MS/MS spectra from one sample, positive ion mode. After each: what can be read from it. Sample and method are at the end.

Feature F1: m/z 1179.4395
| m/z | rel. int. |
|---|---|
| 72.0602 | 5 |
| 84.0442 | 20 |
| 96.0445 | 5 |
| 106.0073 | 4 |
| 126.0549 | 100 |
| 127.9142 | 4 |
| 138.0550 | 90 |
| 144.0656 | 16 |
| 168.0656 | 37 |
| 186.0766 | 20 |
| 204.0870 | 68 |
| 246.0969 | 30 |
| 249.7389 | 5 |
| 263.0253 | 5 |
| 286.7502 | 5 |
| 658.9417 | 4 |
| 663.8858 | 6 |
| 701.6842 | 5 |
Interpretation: By mass alone: 168.0656 C8H10NO3+, 144.0656 C6H10NO3+, 138.0550 C7H8NO2+, 126.0549 C6H8NO2+, 96.0445 C5H6NO+, 84.0442 C4H6NO+. Possible markers: 84.0442 (glutamate or glutamine fragment). Observed at 1.2 min.

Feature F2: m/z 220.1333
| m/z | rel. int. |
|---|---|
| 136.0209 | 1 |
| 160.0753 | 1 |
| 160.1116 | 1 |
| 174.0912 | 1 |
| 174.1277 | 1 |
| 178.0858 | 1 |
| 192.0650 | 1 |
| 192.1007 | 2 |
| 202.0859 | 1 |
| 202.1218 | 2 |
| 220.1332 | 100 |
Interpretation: Ion C13H18NO2+, likely [M+H]+ of C13H17NO2; structure open. Estimated probability 0.80. Observed at 1.2 min.
Peak formulas, by exact mass: 220.1332 = C13H18NO2+ (precursor); 202.1218 = C13H16NO+ (loss of H2O); 178.0858 = C10H12NO2+ (loss of C3H6); 174.1277 = C12H16N+ (loss of CH2O2); 174.0912 = C11H12NO+ (loss of C2H6O); 160.1116 = C11H14N+ (loss of C2H4O2); 160.0753 = C10H10NO+ (loss of C3H8O)

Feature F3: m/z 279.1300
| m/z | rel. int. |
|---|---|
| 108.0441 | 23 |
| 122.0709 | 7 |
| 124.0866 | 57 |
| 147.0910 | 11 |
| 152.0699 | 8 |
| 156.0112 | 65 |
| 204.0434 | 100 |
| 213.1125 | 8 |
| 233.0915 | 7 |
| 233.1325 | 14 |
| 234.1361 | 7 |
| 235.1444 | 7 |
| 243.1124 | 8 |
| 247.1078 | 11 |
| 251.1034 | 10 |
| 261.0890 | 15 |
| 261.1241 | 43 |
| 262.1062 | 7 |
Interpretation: By mass alone: 108.0441 C6H6NO+. Observed at 1.5 min.

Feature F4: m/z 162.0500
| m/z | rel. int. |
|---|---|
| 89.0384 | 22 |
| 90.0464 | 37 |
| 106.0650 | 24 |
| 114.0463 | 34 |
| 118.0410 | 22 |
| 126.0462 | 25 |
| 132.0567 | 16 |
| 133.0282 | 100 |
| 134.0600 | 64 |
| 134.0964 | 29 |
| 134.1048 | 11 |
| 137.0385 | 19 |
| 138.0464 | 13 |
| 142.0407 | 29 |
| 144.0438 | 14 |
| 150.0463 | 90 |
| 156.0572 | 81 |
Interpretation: Precursor loses CH4S to 114.0463. By mass alone: 89.0384 C7H5+. Observed at 2.3 min.

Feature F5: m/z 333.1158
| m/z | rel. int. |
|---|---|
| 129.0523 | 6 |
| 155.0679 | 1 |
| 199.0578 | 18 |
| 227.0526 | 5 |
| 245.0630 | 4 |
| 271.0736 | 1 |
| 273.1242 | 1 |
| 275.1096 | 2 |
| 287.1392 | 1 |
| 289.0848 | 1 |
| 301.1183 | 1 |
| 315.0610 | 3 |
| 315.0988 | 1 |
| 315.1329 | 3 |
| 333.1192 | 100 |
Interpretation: Candidate ion formulas, none certain: C12H22NaO9+, score 0.13. Observed at 2.8 min.

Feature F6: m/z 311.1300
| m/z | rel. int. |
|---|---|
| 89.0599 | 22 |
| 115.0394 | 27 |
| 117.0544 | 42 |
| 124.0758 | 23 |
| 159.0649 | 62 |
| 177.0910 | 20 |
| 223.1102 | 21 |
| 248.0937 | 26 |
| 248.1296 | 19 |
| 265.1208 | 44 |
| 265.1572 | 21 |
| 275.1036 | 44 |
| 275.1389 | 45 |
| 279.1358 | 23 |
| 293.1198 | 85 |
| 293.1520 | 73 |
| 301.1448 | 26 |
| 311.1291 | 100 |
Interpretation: Precursor loses H2O to 293.1198. By mass alone: 117.0544 C5H9O3+, 115.0394 C5H7O3+, 89.0599 C4H9O2+. Possible markers: 89.0599 (polyethylene glycol unit). Observed at 2.8 min.

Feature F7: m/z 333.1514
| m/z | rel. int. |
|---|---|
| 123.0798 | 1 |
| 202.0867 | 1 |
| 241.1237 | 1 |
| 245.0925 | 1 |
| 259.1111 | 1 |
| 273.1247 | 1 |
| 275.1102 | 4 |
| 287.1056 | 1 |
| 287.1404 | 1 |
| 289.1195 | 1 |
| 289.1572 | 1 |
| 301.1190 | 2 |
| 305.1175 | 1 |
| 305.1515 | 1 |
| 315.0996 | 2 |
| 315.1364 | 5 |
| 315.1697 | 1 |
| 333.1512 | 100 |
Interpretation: Likely metal adduct ion. Estimated probability 0.53. Observed at 3.5 min.

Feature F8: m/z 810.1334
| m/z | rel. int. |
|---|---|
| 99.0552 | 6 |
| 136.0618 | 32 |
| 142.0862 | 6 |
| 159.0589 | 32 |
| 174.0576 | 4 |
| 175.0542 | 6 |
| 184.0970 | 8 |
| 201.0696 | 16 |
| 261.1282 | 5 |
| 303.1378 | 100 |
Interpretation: [M+H]+ of C23H38N7O17P3S, probably Acetyl-CoA, CC(=O)SCCNC(=O)CCNC(=O)C(O)C(C)(C)COP(=O)(O)OP(=O)(O)OCC1OC(n2cnc3c(N)ncnc32)C(O)C1OP(=O)(O)O. Class: Fatty Acyls. Estimated probability 0.82. Observed at 3.9 min.
Chance of each structure for C23H38N7O17P3S [M+H]+: Acetyl-CoA, CC(=O)SCCNC(=O)CCNC(=O)C(O)C(C)(C)COP(=O)(O)OP(=O)(O)OCC1OC(n2cnc3c(N)ncnc32)C(O)C1OP(=O)(O)O (82%); something else (18%)
Peak formulas, by exact mass: 159.0589 = C6H11N2OS+; 142.0862 = C7H12NO2+; 136.0618 = C5H6N5+ protonated adenine; 99.0552 = C4H7N2O+

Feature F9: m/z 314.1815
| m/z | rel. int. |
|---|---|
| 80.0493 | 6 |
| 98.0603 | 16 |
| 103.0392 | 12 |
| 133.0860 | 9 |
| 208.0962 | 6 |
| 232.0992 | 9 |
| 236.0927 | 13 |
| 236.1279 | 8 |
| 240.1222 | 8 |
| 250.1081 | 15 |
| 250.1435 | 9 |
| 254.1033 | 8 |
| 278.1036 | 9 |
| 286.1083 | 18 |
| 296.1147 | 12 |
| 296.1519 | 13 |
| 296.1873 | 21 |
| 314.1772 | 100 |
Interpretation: By mass alone: 133.0860 C6H13O3+, 103.0392 C4H7O3+, 98.0603 C5H8NO+, 80.0493 C5H6N+. Possible markers: 133.0860 (polyethylene glycol unit). Observed at 3.9 min.

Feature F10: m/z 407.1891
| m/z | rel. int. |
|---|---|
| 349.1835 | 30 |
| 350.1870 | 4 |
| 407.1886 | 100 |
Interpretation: Best ion formula, uncertain: C16H32NaO10+. Estimated probability 0.83. Observed at 5.3 min.
Peak formulas, by exact mass: 407.1886 = C16H32NaO10+ (precursor); 349.1835 = C14H30NaO8+ (loss of C2H2O2)

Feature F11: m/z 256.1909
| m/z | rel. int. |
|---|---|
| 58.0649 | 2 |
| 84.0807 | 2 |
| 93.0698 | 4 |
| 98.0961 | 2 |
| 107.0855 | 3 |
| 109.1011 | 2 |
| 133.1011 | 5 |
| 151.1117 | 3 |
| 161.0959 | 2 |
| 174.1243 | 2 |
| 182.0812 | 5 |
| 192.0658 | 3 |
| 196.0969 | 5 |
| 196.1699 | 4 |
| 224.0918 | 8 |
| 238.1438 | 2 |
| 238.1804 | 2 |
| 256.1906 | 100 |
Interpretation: Precursor loses H2O to 238.1804, C2H4O2 to 196.1699. By mass alone: 151.1117 C10H15O+, 109.1011 C8H13+, 107.0855 C8H11+, 98.0961 C6H12N+, 93.0698 C7H9+, 84.0807 C5H10N+, 58.0649 C3H8N+. Possible markers: 84.0807 (lysine or pipecolate immonium). Observed at 5.8 min.

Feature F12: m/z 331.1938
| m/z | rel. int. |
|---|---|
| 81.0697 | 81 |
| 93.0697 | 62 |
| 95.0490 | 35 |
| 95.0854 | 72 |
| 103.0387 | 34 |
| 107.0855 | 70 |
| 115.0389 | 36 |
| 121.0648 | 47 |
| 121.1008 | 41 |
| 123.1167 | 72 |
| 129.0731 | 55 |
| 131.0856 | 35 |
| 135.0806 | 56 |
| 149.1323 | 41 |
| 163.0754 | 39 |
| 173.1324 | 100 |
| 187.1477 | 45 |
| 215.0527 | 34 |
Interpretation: By mass alone: 173.1324 C13H17+, 149.1323 C11H17+, 131.0856 C10H11+, 123.1167 C9H15+, 121.1008 C9H13+, 121.0648 C8H9O+, 115.0389 C5H7O3+, 107.0855 C8H11+, 103.0387 C4H7O3+, 95.0854 C7H11+, 95.0490 C6H7O+, 93.0697 C7H9+, 81.0697 C6H9+. Candidate ion formulas, none certain: C17H31O4S+, score 0.45. Observed at 6.0 min.

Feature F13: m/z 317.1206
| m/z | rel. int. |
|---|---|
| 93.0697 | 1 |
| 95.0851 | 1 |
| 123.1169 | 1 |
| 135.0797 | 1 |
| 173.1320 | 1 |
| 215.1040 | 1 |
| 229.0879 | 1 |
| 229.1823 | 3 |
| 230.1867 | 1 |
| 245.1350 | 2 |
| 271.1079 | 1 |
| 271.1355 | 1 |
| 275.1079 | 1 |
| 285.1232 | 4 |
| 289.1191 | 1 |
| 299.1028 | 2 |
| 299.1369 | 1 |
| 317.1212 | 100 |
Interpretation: By mass alone: 173.1320 C13H17+, 123.1169 C9H15+, 95.0851 C7H11+, 93.0697 C7H9+. Observed at 6.0 min.

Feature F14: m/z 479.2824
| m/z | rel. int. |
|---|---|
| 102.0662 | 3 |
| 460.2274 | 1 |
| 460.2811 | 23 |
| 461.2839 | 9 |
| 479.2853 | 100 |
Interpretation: Best ion formula, uncertain: C21H44NaO10+. This ion alone may not settle the call. Observed at 8.0 min.

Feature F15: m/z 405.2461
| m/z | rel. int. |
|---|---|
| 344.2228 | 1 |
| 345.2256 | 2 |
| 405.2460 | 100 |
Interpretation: Ion C18H38NaO8+, likely [M+Na]+ of C18H38O8; structure open. Class: Organooxygen compounds. This ion alone may not settle the call. Estimated probability 0.79. Observed at 8.2 min.
Peak formulas, by exact mass: 405.2460 = C18H38NaO8+ (precursor); 345.2256 = C16H34NaO6+ (loss of C2H4O2)

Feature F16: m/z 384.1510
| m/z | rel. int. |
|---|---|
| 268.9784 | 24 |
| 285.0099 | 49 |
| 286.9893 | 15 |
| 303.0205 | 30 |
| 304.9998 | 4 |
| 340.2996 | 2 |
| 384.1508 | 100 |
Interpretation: Likely siloxane background ion. Estimated probability 0.95. Observed at 11.4 min.

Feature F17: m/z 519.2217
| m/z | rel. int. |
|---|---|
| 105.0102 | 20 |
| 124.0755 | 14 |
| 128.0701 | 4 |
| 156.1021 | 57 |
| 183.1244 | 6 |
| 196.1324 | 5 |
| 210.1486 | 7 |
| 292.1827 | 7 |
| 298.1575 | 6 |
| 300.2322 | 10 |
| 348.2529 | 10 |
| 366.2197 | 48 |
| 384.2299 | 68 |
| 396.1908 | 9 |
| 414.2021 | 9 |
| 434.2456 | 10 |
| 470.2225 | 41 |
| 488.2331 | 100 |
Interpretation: By mass alone: 156.1021 C8H14NO2+, 124.0755 C7H10NO+. Observed at 11.4 min.

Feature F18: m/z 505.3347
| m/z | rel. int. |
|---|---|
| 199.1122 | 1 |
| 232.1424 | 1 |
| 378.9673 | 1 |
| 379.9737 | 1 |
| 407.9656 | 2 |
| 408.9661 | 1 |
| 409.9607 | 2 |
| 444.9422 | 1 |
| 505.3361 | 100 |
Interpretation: The ion is C24H50NaO9+. This ion alone may not settle the call. Observed at 12.7 min.

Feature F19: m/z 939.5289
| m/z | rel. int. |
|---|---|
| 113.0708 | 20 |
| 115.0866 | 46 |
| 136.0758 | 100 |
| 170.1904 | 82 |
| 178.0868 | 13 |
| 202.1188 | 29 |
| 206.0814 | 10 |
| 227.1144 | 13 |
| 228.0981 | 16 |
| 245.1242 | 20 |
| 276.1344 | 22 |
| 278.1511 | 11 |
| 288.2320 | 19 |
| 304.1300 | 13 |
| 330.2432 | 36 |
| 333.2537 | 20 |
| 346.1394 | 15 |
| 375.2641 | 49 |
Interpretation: By mass alone: 170.1904 C11H24N+, 136.0758 C8H10NO+, 115.0866 C5H11N2O+, 113.0708 C5H9N2O+. Possible markers: 136.0758 (tyrosine immonium). Observed at 14.5 min.

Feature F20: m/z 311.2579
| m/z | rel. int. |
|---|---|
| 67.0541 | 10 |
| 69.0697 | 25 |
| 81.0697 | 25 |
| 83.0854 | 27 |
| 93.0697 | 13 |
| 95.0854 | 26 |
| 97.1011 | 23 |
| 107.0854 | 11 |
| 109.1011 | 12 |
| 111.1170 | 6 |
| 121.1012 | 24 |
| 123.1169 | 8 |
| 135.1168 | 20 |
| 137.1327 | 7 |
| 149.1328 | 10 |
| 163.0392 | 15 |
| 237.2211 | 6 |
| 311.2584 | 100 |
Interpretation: Ion C19H35O3+, likely [M+H-H2O]+ of C19H36O4; structure open. Class: Glycerolipids. Estimated probability 0.88. Observed at 17.3 min.
Peak formulas, by exact mass: 311.2584 = C19H35O3+ (precursor); 237.2211 = C16H29O+ (loss of C3H6O2); 149.1328 = C11H17+; 137.1327 = C10H17+; 135.1168 = C10H15+; 123.1169 = C9H15+; 121.1012 = C9H13+; 111.1170 = C8H15+; 109.1011 = C8H13+; 107.0854 = C8H11+; 97.1011 = C7H13+; 95.0854 = C7H11+; 93.0697 = C7H9+; 83.0854 = C6H11+; 81.0697 = C6H9+; 69.0697 = C5H9+; 67.0541 = C5H7+

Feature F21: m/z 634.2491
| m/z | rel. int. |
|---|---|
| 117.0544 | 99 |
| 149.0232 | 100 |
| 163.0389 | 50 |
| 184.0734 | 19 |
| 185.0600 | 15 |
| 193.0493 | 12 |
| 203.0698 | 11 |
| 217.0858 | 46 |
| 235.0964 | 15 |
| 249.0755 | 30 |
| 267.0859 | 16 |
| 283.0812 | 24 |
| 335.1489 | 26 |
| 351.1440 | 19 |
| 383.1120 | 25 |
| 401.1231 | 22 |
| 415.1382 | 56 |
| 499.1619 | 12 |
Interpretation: Ion C31H40NO13+, likely [M+NH4]+ of C31H36O13; structure open. Estimated probability 0.90. Observed at 18.4 min.
Peak formulas, by exact mass: 499.1619 = C29H25NO7+•; 415.1382 = C22H23O8+; 401.1231 = C21H21O8+; 383.1120 = C21H19O7+; 351.1440 = C18H23O7+; 335.1489 = C18H23O6+; 283.0812 = C13H15O7+; 267.0859 = C13H15O6+; 249.0755 = C13H13O5+; 235.0964 = C13H15O4+; 217.0858 = C13H13O3+; 203.0698 = C12H11O3+; 193.0493 = C10H9O4+; 185.0600 = C12H9O2+; 184.0734 = C9H12O4+•; 163.0389 = C9H7O3+; 149.0232 = C8H5O3+; 117.0544 = C5H9O3+

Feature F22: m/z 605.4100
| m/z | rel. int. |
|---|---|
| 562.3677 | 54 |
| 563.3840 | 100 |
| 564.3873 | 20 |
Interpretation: Best ion formula, uncertain: C32H59O10+. The selected precursor is its M+2 isotope peak. Observed at 18.6 min.

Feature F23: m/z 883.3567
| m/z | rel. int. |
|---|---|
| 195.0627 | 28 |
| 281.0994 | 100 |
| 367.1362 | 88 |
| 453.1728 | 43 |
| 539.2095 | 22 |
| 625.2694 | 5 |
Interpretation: Ion C40H60NaO20+, likely [M+Na]+ of C40H60O20; structure open. Estimated probability 0.78. Observed at 19.3 min.
Chance of each structure for C40H60O20 [M+Na]+: CC1CC(=O)OC(C)CC(=O)OC(C)CC(=O)OC(C)CC(=O)OC(C)CC(=O)OC(C)CC(=O)OC(C)CC(=O)OC(C)CC(=O)OC(C)CC(=O)OC(C)CC(=O)O1 (in silico) (11%); something else (89%)
Peak formulas, by exact mass: 539.2095 = C24H36NaO12+; 453.1728 = C20H30NaO10+; 367.1362 = C16H24NaO8+; 281.0994 = C12H18NaO6+; 195.0627 = C8H12NaO4+

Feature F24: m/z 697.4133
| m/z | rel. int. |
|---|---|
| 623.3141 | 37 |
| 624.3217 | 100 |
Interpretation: The ion is C35H62NaO12+. This ion alone may not settle the call. Observed at 19.5 min.

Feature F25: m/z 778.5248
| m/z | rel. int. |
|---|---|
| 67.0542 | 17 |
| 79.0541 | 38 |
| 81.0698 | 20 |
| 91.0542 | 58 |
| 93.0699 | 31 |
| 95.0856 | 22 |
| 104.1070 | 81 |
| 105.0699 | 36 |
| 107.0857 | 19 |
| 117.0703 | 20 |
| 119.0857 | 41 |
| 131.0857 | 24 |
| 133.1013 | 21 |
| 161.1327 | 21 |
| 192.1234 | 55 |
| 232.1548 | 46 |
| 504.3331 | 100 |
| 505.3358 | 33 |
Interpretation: By mass alone: 161.1327 C12H17+, 133.1013 C10H13+, 131.0857 C10H11+, 119.0857 C9H11+, 117.0703 C9H9+, 107.0857 C8H11+, 105.0699 C8H9+, 104.1070 C5H14NO+, 95.0856 C7H11+, 93.0699 C7H9+, 91.0542 C7H7+, 81.0698 C6H9+, 79.0541 C6H7+, 67.0542 C5H7+. Possible markers: 104.1070 (choline), 91.0542 (benzyl or tropylium). Observed at 19.7 min.

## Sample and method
Source given for the study: environmental samples
Instrument: Q Exactive
Preparation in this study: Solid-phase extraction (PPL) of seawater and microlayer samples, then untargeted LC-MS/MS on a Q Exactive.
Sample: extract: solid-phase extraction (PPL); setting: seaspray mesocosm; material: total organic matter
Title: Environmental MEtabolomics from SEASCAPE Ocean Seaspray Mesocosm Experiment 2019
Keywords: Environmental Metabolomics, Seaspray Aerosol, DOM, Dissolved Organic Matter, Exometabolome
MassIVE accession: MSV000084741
